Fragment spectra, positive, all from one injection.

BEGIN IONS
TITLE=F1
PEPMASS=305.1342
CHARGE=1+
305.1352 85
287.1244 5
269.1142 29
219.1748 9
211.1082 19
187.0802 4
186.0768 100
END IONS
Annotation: No annotation. Elutes at 806 s.

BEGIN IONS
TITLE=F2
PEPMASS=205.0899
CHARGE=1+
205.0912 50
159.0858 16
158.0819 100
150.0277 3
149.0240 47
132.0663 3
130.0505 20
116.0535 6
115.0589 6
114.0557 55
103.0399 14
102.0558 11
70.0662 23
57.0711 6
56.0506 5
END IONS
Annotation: The ion is C8H14NO5+. What was isolated is the M+1 isotope of that ion. Confidence 0.95. Elutes at 809 s.

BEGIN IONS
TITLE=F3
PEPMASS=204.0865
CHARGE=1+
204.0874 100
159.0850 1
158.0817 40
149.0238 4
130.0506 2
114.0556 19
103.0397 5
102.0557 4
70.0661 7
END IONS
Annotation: Fragments with one fitting formula: 158.0817 C7H12NO3+, 130.0506 C5H8NO3+, 114.0556 C5H8NO2+, 103.0397 C4H7O3+, 102.0557 C4H8NO2+, 70.0661 C4H8N+. Elutes at 804 s.

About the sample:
Source: Rhodospirillales_bacterium
MS platform: Q Exactive
Preparation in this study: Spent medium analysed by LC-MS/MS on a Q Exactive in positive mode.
Method: Q Exactive, positive mode, LC-MS/MS
Strain: URHD0017
Treatment: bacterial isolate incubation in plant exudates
Material: spent medium
Study: Avena isolates exudates uptake
